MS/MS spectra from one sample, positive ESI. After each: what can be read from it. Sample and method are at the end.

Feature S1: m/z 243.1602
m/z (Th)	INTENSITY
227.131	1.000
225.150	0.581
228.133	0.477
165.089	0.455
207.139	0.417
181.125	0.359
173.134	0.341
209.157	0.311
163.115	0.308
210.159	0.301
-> Tentative composition C13H23O4+. This scan alone may not settle the call. Some main peaks are unassigned, so the spectrum may be mixed. tR 3.7 min.

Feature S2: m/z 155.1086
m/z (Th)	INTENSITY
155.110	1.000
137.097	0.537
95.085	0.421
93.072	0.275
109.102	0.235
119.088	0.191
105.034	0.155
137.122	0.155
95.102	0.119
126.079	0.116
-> Neutral losses: H2O to 137.097, CH2O2 to 109.102. tR 3.7 min.

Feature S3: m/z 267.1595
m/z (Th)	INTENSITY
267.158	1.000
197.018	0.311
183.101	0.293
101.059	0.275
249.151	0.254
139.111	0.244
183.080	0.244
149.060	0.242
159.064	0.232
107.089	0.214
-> C15H23O4+; most likely C15H22O4 as [M+H]+. No structure assigned. tR 3.6 min.

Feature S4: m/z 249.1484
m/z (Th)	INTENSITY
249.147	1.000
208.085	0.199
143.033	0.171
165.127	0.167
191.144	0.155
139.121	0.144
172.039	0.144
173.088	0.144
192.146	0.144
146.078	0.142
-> Tentative composition C15H21O3+. Some main peaks are unassigned, so the spectrum may be mixed. tR 3.5 min.

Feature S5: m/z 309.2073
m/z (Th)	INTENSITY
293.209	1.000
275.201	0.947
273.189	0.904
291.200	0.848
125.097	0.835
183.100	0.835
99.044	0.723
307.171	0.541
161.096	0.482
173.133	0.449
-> Tentative composition C18H29O4+. tR 3.6 min.

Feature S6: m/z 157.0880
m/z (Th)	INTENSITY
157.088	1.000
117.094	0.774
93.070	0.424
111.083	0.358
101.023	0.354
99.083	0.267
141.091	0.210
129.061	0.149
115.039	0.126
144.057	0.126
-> Neutral losses: C3H6 to 115.039, CH2O2 + H2O to 93.070. Fragments with one fitting formula: 141.091 C8H13O2+, 115.039 C5H7O3+, 93.070 C7H9+. tR 3.4 min.

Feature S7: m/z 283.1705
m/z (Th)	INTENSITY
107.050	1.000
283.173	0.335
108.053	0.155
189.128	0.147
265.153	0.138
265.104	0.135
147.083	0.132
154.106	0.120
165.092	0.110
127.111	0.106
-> Tentative composition C19H23O2+. This scan alone may not settle the call. tR 3.6 min.

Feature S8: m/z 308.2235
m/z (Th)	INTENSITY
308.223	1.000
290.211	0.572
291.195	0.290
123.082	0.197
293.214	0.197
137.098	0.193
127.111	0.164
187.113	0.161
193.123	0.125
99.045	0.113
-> Tentative composition C18H30NO3+. tR 3.8 min.

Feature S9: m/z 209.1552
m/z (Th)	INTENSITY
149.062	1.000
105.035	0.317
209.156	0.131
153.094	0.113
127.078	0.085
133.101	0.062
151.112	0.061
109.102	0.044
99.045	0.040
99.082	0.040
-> The ion is C13H21O2+. This scan alone may not settle the call. Some main peaks are unassigned, so the spectrum may be mixed. tR 3.5 min.

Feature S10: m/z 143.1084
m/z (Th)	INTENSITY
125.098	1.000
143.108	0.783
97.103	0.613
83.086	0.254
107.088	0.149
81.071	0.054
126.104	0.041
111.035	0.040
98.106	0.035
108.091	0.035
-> Neutral losses: H2O to 125.098, CH2O2 to 97.103, C2H4O2 to 83.086. tR 3.3 min.

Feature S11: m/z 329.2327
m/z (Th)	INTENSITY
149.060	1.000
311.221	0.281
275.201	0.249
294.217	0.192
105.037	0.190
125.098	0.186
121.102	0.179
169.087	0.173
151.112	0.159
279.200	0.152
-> Tentative composition C18H33O5+. tR 3.7 min.

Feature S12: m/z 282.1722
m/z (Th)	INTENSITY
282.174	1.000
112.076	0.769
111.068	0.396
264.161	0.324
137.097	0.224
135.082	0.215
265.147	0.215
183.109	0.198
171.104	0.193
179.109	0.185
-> Neutral losses: H2O to 264.161. Fragments with one fitting formula: 112.076 C6H10NO+. tR 3.4 min.

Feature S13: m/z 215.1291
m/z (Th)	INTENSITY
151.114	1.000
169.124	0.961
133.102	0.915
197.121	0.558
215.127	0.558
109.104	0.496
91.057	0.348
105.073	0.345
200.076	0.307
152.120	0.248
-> The ion is C11H19O4+. This scan alone may not settle the call. Some main peaks are unassigned, so the spectrum may be mixed. tR 3.8 min.

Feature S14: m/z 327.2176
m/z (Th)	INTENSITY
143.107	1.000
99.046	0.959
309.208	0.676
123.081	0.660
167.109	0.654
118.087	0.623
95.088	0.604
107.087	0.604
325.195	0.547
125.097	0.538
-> Tentative composition C18H31O5+. tR 3.3 min.

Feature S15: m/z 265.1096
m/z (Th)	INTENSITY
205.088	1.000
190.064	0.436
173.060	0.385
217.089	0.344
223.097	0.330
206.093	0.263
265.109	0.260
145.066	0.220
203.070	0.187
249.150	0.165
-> Neutral losses: C2H2O to 223.097, C2H4O2 to 205.088. tR 3.6 min.

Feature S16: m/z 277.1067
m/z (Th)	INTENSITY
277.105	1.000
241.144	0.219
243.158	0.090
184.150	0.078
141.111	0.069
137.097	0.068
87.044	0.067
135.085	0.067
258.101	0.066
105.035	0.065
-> Fragments with one fitting formula: 87.044 C4H7O2+. tR 3.4 min.

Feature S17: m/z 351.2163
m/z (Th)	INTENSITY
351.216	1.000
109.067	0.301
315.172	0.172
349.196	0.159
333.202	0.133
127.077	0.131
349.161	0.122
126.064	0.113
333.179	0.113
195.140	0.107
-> Tentative composition C20H31O5+. tR 3.4 min.

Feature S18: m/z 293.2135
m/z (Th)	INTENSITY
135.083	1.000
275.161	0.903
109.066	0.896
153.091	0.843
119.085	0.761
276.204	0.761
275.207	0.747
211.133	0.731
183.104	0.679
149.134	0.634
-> Tentative composition C18H29O3+. This scan alone may not settle the call. Some main peaks are unassigned, so the spectrum may be mixed. tR 3.4 min.

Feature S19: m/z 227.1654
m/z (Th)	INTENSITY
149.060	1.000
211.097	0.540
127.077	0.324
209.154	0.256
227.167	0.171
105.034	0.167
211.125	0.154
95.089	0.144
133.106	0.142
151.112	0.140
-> Tentative composition C13H23O3+. This scan alone may not settle the call. Some main peaks are unassigned, so the spectrum may be mixed. tR 3.5 min.

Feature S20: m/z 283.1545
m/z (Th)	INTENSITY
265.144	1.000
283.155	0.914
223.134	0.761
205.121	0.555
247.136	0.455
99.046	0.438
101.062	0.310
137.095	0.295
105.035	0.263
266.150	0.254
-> Neutral losses: C6H10O4 to 137.095. Formula candidates: C16H19N4O+, score 0.11. tR 3.3 min.

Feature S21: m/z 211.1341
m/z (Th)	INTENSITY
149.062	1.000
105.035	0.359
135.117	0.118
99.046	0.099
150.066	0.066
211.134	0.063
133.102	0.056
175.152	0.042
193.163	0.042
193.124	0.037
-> Tentative composition C12H19O3+. This scan alone may not settle the call. Some main peaks are unassigned, so the spectrum may be mixed. tR 3.9 min.

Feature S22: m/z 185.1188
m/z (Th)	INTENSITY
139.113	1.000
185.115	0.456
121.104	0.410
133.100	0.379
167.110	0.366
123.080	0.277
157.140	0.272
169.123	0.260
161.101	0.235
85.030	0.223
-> Neutral losses: CH2O2 to 139.113. Fragments with one fitting formula: 133.100 C10H13+, 123.080 C8H11O+. tR 3.5 min.

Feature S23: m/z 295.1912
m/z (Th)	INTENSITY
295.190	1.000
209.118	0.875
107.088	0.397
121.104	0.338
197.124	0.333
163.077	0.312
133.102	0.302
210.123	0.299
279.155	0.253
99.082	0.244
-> The ion is C17H27O4+. This scan alone may not settle the call. Some main peaks are unassigned, so the spectrum may be mixed. tR 3.8 min.

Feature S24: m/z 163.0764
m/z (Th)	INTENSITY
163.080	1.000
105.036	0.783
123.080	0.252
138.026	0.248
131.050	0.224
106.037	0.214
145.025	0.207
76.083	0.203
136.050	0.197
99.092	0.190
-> Neutral losses: CH4O to 131.050. Fragments with one fitting formula: 99.092 C5H11N2+. tR 3.6 min.

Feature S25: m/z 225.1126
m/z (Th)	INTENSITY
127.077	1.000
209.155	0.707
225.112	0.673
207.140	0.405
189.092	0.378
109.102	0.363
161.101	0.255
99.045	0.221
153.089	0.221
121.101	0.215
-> Tentative composition C12H17O4+. This scan alone may not settle the call. Some main peaks are unassigned, so the spectrum may be mixed. tR 3.5 min.

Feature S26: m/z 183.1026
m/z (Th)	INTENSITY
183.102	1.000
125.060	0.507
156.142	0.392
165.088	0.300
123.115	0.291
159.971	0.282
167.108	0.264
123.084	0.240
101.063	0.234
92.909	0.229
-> Tentative composition C10H15O3+. This scan alone may not settle the call. Some main peaks are unassigned, so the spectrum may be mixed. tR 3.7 min.

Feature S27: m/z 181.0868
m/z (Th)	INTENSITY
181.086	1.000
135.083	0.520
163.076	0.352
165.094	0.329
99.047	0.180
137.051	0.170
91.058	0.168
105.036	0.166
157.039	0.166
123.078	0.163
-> The ion is C10H13O3+. This scan alone may not settle the call. tR 3.8 min.

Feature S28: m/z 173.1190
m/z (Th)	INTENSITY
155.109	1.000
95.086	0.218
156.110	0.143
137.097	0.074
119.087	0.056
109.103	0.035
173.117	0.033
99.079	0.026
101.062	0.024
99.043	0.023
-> Neutral losses: H2O to 155.109. Fragments with one fitting formula: 95.086 C7H11+. tR 3.7 min.

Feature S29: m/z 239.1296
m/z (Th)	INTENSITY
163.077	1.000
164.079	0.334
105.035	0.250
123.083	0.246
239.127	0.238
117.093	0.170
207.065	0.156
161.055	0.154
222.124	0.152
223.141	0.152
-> Tentative composition C13H19O4+. The call may need more than this one scan. Some main peaks are unassigned, so the spectrum may be mixed. tR 3.6 min.

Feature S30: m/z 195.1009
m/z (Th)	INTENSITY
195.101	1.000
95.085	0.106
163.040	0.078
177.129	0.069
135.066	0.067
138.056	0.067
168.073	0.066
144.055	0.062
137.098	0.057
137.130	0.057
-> Fragments with one fitting formula: 95.085 C7H11+. tR 3.7 min.

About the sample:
Species: Homo sapiens
MS platform: maXis
Preparation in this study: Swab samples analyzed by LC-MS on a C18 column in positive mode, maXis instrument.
Material: skin swab, navel
Method: C18 column, positive mode, maXis
Study: Surferbiome London
